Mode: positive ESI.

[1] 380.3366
    89.0601 / 0.203
    107.0696 / 0.022
    133.0857 / 0.218
    151.0947 / 0.041
    177.1113 / 0.050
    195.1223 / 1.000 C8H19O5+ loss of C12H27N
    363.3111 / 0.550 C20H43O5+ loss of NH3
    380.3374 / 0.293 precursor
[M+NH4]+ of C20H42O5; probably 3,6,9,12-Tetraoxatetracosan-1-ol, CCCCCCCCCCCCOCCOCCOCCOCCO or a near isomer. Class: Organooxygen compounds. (p = 0.79). Elutes at 109 s.
Chance of each structure for C20H42O5 [M+NH4]+: 3,6,9,12-Tetraoxatetracosan-1-ol, CCCCCCCCCCCCOCCOCCOCCOCCO 0.79 | 2-[2-[2-[2-(3-methylundecoxy)ethoxy]ethoxy]ethoxy]ethanol, CCCCCCCCC(C)CCOCCOCCOCCOCCO 0.04 | none of these 0.17

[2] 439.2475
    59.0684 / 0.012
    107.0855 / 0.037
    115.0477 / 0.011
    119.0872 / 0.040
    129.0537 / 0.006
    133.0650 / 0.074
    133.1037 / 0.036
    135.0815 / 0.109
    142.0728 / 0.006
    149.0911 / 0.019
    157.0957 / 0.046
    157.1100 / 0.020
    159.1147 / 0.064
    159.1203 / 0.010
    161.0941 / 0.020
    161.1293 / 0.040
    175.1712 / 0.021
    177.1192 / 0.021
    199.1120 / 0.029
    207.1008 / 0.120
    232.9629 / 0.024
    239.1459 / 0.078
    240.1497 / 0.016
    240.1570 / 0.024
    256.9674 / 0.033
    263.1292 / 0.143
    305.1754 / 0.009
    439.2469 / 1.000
Low-mass fragments fit 149.0911 C5H13N2O3+, 135.0815 C9H11O+, 107.0855 C8H11+. No formula scored well. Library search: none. Elutes at 114 s.

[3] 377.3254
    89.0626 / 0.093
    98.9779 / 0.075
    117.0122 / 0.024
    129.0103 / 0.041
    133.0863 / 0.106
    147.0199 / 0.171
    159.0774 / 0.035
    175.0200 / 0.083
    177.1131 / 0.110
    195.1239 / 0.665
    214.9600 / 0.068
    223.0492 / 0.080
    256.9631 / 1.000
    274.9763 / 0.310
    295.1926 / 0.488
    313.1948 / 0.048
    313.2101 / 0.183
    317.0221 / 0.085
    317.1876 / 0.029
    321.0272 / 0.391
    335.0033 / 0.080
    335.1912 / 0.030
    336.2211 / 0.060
Likely formula C21H44O5 ([M+H]+, ion C21H45O5+). Elutes at 132 s.

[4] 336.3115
    89.0599 / 0.248
    133.0861 / 0.104
    151.0962 / 1.000 C6H15O4+ loss of C12H27N
    169.1592 / 0.025
    319.2853 / 0.426 C18H39O4+ loss of NH3
    336.3134 / 0.214 precursor
[M+NH4]+ of C18H38O4; probably Triethylene Glycol Monododecyl Ether, CCCCCCCCCCCCOCCOCCOCCO or a near isomer. Class: Organooxygen compounds. (p = 0.80). Elutes at 114 s.
Chance of each structure for C18H38O4 [M+NH4]+: Triethylene Glycol Monododecyl Ether, CCCCCCCCCCCCOCCOCCOCCO 0.80 | 2-[2-[2-(10-methylundecoxy)ethoxy]ethoxy]ethanol, CC(C)CCCCCCCCCOCCOCCOCCO 0.03 | none of these 0.17

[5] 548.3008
    111.0448 / 0.021
    119.0862 / 0.771 C9H11+
    129.0547 / 0.022
    133.0653 / 0.229 C9H9O+
    135.0805 / 0.040
    235.1483 / 0.063 C18H19+
    237.1640 / 0.024
    243.1014 / 0.044 C15H15O3+
    261.1122 / 0.023
    263.1282 / 0.329 C15H19O4+
    307.1180 / 0.107 C16H19O6+
    397.2010 / 0.287 C24H29O5+ loss of C9H13NO
    411.1794 / 0.163 C24H27O6+ loss of C9H15N
    531.2724 / 1.000 C33H39O6+ loss of NH3
    548.2993 / 0.226 precursor
Likely formula C33H38O6 ([M+NH4]+, ion C33H42NO6+). (p = 0.90). Elutes at 131 s.

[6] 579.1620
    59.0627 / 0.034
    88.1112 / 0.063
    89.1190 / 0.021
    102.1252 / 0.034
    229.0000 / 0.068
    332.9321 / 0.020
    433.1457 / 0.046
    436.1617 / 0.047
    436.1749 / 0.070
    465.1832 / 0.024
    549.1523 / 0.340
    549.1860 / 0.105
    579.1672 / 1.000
Precursor loses CH2O to 549.1523. Low-mass fragments fit 88.1112 C5H14N+. No formula scored well. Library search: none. Elutes at 110 s.

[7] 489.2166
    147.0192 / 0.108
    175.0149 / 0.032
    241.0600 / 0.036
    244.9933 / 0.042
    271.2059 / 0.021
    321.0286 / 0.340 C11H15O7P2+ loss of C12H24
    327.2523 / 0.064 C19H35O4+ loss of C4H4O3P2
    328.2550 / 0.074
    377.0899 / 1.000 C15H23O7P2+ loss of C8H16
    433.1530 / 0.929 C19H31O7P2+ loss of C4H8
    489.2153 / 0.456 precursor
Tentative composition C23H39O7P2+. This ion alone may not settle the call. (p = 0.79). Elutes at 130 s.

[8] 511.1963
    104.1069 / 0.010
    184.0731 / 0.037
    426.1579 / 0.020
    434.2788 / 0.008
    444.1594 / 0.010
    451.1842 / 0.016
    453.1748 / 0.008
    455.1348 / 0.372 C19H30NaO7P2+ loss of C4H8
    473.1373 / 0.013
    493.3466 / 0.041
    511.1982 / 1.000 precursor
Tentative composition C23H38NaO7P2+. This ion alone may not settle the call. (p = 0.65). Elutes at 135 s.

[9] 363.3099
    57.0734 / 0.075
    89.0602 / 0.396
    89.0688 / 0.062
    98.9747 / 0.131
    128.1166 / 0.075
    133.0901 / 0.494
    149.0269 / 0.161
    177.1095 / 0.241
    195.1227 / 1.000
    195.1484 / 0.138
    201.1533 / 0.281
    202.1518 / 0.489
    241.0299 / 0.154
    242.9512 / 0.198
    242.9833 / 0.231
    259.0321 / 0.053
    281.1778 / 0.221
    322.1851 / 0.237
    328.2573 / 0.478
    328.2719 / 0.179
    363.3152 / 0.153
Composition C20H43O5+; not identified further. This scan alone may not settle the call. Some main peaks are unassigned, so the spectrum may be mixed. Elutes at 109 s.

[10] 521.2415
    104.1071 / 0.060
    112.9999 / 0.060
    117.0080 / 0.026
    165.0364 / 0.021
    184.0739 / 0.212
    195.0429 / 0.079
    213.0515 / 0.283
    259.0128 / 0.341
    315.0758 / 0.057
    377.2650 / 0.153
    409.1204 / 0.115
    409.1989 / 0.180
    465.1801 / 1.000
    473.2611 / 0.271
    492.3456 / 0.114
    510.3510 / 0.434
Precursor loses C4H8 to 465.1801. Low-mass fragments fit 104.1071 C5H14NO+. No formula scored well. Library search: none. Elutes at 115 s.

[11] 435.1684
    71.0498 / 0.013
    82.9935 / 0.014
    83.0235 / 0.012
    83.0507 / 0.025
    117.0138 / 0.076
    135.0106 / 0.008
    135.0191 / 0.012
    147.0156 / 0.008
    147.0223 / 0.031
    147.1163 / 0.012
    159.0223 / 0.011
    165.0306 / 0.182 C5H10O4P+
    183.0396 / 0.258
    198.9869 / 0.010
    210.9906 / 0.020 C5H9O5P2+
    215.0764 / 0.015
    229.0015 / 0.360 C5H11O6P2+
    229.0218 / 0.010
    270.9529 / 0.017
    292.2202 / 0.023
    336.8981 / 0.025
    374.9344 / 0.020
    379.1020 / 0.111
    392.9477 / 0.040
    435.1688 / 1.000 precursor
Likely formula C19H32O7P2 ([M+H]+, ion C19H33O7P2+). Class: Benzene and substituted derivatives. This scan alone may not settle the call. (p = 0.86). Elutes at 109 s.
Chance of each structure for C19H32O7P2 [M+H]+: CC(C)(C)c1ccc(OP2OCC(CO)(COP(O)O)CO2)c(C(C)(C)C)c1 (in silico) 0.16 | none of these 0.84

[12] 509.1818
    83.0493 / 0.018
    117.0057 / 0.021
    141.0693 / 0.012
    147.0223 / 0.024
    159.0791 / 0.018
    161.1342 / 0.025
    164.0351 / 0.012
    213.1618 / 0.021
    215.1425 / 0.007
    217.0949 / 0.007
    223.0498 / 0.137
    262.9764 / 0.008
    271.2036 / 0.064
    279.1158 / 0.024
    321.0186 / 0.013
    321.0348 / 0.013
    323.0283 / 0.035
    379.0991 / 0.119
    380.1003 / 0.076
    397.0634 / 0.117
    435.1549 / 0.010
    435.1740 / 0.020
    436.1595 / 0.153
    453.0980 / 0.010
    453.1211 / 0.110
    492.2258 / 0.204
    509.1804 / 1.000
Precursor loses C4H8 to 453.1211. Low-mass fragments fit 141.0693 C11H9+. No formula scored well. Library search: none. Elutes at 130 s.

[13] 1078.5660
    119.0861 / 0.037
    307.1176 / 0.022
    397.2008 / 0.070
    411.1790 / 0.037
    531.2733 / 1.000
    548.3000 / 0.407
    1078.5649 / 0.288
Tentative composition C66H80NO12+. This ion alone may not settle the call. Some main peaks are unassigned, so the spectrum may be mixed. Elutes at 129 s.

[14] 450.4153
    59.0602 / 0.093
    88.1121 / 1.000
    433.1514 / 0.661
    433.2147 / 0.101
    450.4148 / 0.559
Low-mass fragments fit 88.1121 C5H14N+, 59.0602 C2H7N2+. No formula scored well. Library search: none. Elutes at 109 s.

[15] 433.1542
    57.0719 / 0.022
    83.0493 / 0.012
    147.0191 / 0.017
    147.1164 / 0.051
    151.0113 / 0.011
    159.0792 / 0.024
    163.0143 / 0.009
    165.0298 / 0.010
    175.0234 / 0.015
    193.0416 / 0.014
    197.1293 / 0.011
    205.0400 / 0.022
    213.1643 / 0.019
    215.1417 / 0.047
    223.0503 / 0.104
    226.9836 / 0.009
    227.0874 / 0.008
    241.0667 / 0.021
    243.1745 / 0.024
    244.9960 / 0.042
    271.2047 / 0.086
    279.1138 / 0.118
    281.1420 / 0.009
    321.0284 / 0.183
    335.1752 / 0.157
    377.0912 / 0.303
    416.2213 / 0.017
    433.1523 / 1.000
Precursor loses C4H8 to 377.0912. Low-mass fragments fit 147.1164 C11H15+. No formula scored well. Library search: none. Elutes at 129 s.

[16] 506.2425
    147.0200 / 0.079 C5H8O3P+
    215.1425 / 0.026
    223.0507 / 0.051
    241.0614 / 0.022
    271.2038 / 0.038
    279.1132 / 0.073
    321.0281 / 0.395 C11H15O7P2+ loss of C12H27N
    335.1755 / 0.119
    377.0905 / 0.929 C15H23O7P2+ loss of C8H19N
    433.1526 / 1.000 C19H31O7P2+ loss of C4H11N
    489.2147 / 0.755 C23H39O7P2+ loss of NH3
    506.2407 / 0.176 precursor
Likely formula C23H38O7P2 ([M+NH4]+, ion C23H42NO7P2+). (p = 0.81). Elutes at 130 s.
Chance of each structure for C23H38O7P2 [M+NH4]+: CC(C)(C)c1cc(C(C)(C)C)c(OP2OCC3(CO2)COP(=O)(O)OC3)c(C(C)(C)C)c1 (in silico) 0.18 | none of these 0.82

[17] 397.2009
    107.0884 / 0.020
    111.0442 / 0.041 C6H7O2+
    119.0862 / 0.569 C9H11+
    133.0711 / 0.023
    135.0844 / 0.023
    196.1263 / 0.055
    216.9421 / 0.130
    256.9612 / 0.076
    256.9768 / 0.063
    256.9960 / 0.016
    263.1218 / 0.079
    274.9632 / 0.097
    338.9615 / 0.054
    338.9810 / 0.036
    397.2018 / 1.000 precursor
Likely formula C24H28O5 ([M+H]+, ion C24H29O5+). This scan alone may not settle the call. (p = 0.81). Elutes at 129 s.
Chance of each structure for C24H30O6 [M+H-H2O]+: Dimethyldibenzylidene sorbitol, Cc1ccc(C2OC3COC(c4ccc(C)c(C)c4)OC3C(C(O)CO)O2)cc1C 0.17 | Cc1ccc(C)c(C2OC3COC(c4cc(C)ccc4C)OC3C(C(O)CO)O2)c1 0.04 | none of these 0.79

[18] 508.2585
    117.0106 / 0.027
    147.0203 / 0.022
    151.1114 / 0.036
    165.0314 / 0.059 C5H10O4P+
    183.0420 / 0.127
    207.1715 / 0.034
    229.0025 / 0.565 C5H11O6P2+
    285.0713 / 0.024
    379.1060 / 0.098 C15H25O7P2+ loss of C8H19N
    417.1597 / 0.030
    435.1692 / 1.000 C19H33O7P2+ loss of C4H11N
    491.2311 / 0.604 C23H41O7P2+ loss of NH3
    508.2565 / 0.024 precursor
Tentative composition C23H44NO7P2+. (p = 0.57). Elutes at 110 s.

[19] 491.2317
    117.0097 / 0.043
    147.0202 / 0.044 C5H8O3P+
    159.0213 / 0.032
    165.0311 / 0.112 C5H10O4P+
    183.0404 / 0.197
    229.0025 / 0.375 C5H11O6P2+
    379.1042 / 0.084
    417.1648 / 0.030
    435.1677 / 1.000 C19H33O7P2+ loss of C4H8
    491.2294 / 0.255 precursor
Tentative composition C23H41O7P2+. (p = 0.59). Elutes at 110 s.

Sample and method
This injection: run type: pooled QC; method: positive mode
Study: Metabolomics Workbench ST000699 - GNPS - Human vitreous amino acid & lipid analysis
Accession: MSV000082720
